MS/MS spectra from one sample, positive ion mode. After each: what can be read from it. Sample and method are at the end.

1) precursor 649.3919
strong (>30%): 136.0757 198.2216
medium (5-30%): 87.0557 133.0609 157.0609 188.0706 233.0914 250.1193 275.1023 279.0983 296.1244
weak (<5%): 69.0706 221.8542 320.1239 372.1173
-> Small ions: 157.0609 C6H9N2O3+, 136.0757 C8H10NO+, 87.0557 C3H7N2O+. Commonly read as 136.0757 (tyrosine immonium), though other structures fit. Formula candidates: C32H53N6O8+, score 0.14. Eluted at 4.0 min.

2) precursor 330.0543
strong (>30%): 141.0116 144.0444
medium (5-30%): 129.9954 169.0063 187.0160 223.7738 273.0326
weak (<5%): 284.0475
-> [M+H]+ of C15H11N3O4S, probably Indolokine A3, O=C(O)CNC(=O)c1csc(C(=O)c2c[nH]c3ccccc23)n1. Class: Carboxylic acids and derivatives. Eluted at 3.9 min.
Structure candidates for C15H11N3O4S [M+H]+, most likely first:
Indolokine A3, O=C(O)CNC(=O)c1csc(C(=O)c2c[nH]c3ccccc23)n1, p=78%
none of these, p=22%
Annotated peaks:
129.9954: C4H4NO2S+
141.0116: C5H5N2OS+
144.0444: C9H6NO+ (*C(=O)c1c[nH]c2ccccc12)
169.0063: C6H5N2O2S+
273.0326: C13H9N2O3S+

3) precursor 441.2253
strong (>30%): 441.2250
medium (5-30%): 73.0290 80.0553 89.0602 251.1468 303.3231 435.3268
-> Tentative composition C24H34NaO6+. A better scan would help confirm this. Eluted at 4.1 min.

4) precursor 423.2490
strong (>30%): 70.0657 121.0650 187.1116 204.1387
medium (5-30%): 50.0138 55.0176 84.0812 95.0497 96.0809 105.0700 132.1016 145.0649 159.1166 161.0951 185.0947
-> Formula candidates: C22H35N2O6+, score 0.81. The first would be C22H34N2O6 as [M+H]+. Assuming C22H35N2O6+: main product ions: 204.1387 C13H18NO+, 187.1116 C13H15O+, 159.1166 C12H15+, 145.0649 C10H9O+, 132.1016 C6H14NO2+, 121.0650 C8H9O+, 105.0700 C8H9+, 96.0809 C6H10N+, 95.0497 C6H7O+, 84.0812 C5H10N+, 70.0657 C4H8N+, 55.0176 C3H3O+. Eluted at 4.0 min.

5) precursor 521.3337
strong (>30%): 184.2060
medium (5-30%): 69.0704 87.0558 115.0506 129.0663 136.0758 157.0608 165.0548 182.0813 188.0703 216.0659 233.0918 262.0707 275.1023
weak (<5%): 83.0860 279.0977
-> Small ions: 157.0608 C6H9N2O3+, 136.0758 C8H10NO+, 129.0663 C5H9N2O2+, 115.0506 C4H7N2O2+, 87.0558 C3H7N2O+, 69.0704 C5H9+. Commonly read as 136.0758 (tyrosine immonium), though other structures fit. Formula candidates: C27H45N4O6+, score 0.13. Eluted at 4.0 min.

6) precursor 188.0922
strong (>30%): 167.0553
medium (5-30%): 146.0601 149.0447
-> Reads as siloxane background ion. Eluted at 3.9 min.

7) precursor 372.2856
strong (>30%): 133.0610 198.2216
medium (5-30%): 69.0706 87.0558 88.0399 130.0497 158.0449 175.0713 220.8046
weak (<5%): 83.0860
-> Formula candidates: C19H38N3O4+, score 0.56. The first would be C19H37N3O4 as [M+H]+. Assuming C19H38N3O4+: fragment formulas: 198.2216 C13H28N+, 175.0713 C6H11N2O4+, 158.0449 C6H8NO4+, 133.0610 C4H9N2O3+, 130.0497 C5H8NO3+, 88.0399 C3H6NO2+, 87.0558 C3H7N2O+, 83.0860 C6H11+, 69.0706 C5H9+. Eluted at 4.0 min.

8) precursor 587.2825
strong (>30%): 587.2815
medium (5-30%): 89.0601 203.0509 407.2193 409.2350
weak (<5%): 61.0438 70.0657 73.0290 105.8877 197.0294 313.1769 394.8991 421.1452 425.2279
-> Precursor loses C6H12O6 to 407.2193. Small ions: 89.0601 C4H9O2+, 73.0290 C3H5O2+, 70.0657 C4H8N+. Commonly read as 89.0601 (polyethylene glycol unit), 70.0657 (proline immonium), though other structures fit. Eluted at 4.1 min.

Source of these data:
The study covers: Botrytis cinerea, Bacillus subtilis
Acquired on: Q Exactive HF
Method: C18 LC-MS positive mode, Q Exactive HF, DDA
Study: Botrytis-Bacillus - Interaction
Repository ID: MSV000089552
